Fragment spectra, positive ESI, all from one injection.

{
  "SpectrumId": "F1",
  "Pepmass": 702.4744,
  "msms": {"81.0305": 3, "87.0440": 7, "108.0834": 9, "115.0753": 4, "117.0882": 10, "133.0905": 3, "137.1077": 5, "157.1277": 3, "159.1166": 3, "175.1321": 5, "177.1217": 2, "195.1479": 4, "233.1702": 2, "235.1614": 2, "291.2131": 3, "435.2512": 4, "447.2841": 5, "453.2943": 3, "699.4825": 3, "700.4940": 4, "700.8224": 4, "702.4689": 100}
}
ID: Small ions: 159.1166 C12H15+, 137.1077 C8H13N2+, 115.0753 C6H11O2+, 87.0440 C4H7O2+. No confident formula. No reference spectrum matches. Retention time: 533 s.

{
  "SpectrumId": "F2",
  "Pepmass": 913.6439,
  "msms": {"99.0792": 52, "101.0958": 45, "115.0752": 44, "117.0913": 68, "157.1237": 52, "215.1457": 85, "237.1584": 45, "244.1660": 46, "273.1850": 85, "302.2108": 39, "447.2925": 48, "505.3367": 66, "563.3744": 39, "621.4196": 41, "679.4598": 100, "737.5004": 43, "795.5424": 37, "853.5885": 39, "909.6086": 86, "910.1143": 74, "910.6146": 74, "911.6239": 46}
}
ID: Small ions: 117.0913 C6H13O2+, 115.0752 C6H11O2+. No confident formula. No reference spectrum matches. Retention time: 534 s.

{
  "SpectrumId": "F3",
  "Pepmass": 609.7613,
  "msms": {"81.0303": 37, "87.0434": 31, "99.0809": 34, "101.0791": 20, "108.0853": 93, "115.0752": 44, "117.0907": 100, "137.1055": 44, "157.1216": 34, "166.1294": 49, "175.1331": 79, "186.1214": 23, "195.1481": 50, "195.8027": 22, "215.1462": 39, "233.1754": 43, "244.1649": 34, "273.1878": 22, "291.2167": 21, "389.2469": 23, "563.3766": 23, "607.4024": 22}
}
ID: Small ions: 115.0752 C6H11O2+, 99.0809 C6H11O+, 87.0434 C4H7O2+. No confident formula. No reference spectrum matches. Retention time: 535 s.

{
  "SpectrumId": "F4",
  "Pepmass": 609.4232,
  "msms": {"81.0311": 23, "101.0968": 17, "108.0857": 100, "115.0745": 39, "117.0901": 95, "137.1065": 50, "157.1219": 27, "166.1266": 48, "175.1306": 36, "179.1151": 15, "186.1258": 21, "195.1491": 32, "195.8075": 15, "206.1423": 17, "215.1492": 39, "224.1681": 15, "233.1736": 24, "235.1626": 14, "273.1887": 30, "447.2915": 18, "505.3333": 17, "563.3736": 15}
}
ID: Small ions: 137.1065 C8H13N2+. No confident formula. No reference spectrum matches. Retention time: 536 s.

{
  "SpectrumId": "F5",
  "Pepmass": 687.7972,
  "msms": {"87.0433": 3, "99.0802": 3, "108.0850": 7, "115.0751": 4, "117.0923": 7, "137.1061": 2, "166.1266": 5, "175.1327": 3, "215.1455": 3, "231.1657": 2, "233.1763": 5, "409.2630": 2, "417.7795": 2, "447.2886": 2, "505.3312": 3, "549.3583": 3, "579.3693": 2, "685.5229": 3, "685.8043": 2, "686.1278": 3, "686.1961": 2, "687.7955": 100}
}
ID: Small ions: 115.0751 C6H11O2+, 99.0802 C6H11O+, 87.0433 C4H7O2+. No confident formula. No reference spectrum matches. Retention time: 536 s.

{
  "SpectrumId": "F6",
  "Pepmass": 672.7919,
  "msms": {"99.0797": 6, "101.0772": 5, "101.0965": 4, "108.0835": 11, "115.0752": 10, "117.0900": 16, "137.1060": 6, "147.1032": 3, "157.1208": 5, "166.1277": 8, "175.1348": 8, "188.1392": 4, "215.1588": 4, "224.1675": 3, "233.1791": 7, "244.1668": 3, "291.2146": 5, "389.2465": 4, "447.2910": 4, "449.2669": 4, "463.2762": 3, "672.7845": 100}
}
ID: Small ions: 115.0752 C6H11O2+, 101.0965 C6H13O+. No confident formula. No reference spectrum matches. Retention time: 536 s.

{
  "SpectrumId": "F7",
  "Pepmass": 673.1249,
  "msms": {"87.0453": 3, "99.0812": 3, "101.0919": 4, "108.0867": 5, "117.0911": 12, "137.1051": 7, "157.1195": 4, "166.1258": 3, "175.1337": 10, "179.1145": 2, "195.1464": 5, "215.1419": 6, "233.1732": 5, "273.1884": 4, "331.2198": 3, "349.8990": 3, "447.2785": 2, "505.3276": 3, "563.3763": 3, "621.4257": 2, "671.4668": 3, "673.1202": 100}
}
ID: Small ions: 117.0911 C6H13O2+. No confident formula. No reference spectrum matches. Retention time: 538 s.

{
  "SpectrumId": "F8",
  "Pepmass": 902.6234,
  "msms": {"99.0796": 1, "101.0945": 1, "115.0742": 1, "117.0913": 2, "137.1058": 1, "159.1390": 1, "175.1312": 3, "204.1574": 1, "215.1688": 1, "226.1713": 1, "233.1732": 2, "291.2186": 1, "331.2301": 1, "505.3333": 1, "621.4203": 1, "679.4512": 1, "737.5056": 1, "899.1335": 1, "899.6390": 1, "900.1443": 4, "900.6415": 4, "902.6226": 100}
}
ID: Small ions: 117.0913 C6H13O2+. No confident formula. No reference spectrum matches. Retention time: 538 s.

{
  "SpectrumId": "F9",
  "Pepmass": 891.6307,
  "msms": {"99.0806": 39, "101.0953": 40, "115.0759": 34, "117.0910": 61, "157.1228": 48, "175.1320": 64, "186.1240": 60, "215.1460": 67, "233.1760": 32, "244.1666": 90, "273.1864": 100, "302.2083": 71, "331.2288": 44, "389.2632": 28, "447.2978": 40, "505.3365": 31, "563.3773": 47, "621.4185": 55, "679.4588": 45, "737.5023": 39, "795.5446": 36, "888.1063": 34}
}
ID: Small ions: 157.1228 C9H17O2+, 117.0910 C6H13O2+, 115.0759 C6H11O2+, 99.0806 C6H11O+. No confident formula. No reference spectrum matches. Retention time: 539 s.

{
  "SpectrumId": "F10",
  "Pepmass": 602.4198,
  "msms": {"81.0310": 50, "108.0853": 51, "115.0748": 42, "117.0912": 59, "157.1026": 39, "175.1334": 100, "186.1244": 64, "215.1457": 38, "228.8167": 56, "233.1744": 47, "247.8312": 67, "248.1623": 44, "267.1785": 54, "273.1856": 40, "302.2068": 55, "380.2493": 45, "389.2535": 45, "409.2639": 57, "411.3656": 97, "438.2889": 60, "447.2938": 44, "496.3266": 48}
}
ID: Small ions: 117.0912 C6H13O2+. No confident formula. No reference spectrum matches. Retention time: 540 s.

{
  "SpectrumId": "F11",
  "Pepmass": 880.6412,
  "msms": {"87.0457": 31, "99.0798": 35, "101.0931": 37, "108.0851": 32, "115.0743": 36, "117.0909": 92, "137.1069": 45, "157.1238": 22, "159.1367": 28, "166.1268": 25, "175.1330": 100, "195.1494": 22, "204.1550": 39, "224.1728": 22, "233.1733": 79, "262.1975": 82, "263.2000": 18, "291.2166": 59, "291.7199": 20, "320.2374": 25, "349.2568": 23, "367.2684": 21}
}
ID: Small ions: 137.1069 C8H13N2+, 117.0909 C6H13O2+. No confident formula. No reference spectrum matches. Retention time: 540 s.

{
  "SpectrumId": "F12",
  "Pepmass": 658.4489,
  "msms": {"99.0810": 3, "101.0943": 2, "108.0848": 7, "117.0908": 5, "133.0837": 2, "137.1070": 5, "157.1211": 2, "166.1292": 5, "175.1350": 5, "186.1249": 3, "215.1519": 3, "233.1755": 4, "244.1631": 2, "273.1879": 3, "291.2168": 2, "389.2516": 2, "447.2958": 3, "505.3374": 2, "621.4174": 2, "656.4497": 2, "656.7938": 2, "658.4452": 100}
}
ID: Small ions: 137.1070 C8H13N2+, 117.0908 C6H13O2+, 99.0810 C6H11O+. No confident formula. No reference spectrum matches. Retention time: 541 s.

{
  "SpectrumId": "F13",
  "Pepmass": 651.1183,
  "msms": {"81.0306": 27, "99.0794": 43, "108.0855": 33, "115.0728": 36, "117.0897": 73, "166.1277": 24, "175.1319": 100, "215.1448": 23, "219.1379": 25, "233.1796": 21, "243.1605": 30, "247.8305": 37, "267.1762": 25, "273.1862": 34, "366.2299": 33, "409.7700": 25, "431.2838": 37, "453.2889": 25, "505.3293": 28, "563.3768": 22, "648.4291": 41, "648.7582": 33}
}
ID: No confident formula. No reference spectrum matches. Retention time: 541 s.

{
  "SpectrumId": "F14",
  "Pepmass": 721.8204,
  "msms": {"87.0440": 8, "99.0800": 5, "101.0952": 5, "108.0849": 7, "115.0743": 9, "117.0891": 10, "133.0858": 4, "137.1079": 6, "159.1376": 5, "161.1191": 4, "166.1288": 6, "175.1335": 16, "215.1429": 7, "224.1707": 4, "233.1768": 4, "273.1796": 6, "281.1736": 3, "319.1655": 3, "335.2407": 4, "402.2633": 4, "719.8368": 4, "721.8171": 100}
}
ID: Small ions: 137.1079 C8H13N2+, 133.0858 C6H13O3+, 87.0440 C4H7O2+. Often a marker: 133.0858 (polyethylene glycol unit); isomers are possible. No confident formula. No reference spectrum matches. Retention time: 542 s.

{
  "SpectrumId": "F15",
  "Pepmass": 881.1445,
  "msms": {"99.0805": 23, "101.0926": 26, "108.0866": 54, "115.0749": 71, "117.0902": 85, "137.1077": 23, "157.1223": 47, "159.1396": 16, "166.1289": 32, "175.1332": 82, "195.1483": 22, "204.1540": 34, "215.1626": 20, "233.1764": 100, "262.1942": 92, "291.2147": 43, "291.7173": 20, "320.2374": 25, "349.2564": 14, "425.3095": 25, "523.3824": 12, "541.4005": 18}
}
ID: Small ions: 157.1223 C9H17O2+, 137.1077 C8H13N2+, 99.0805 C6H11O+. No confident formula. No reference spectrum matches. Retention time: 542 s.
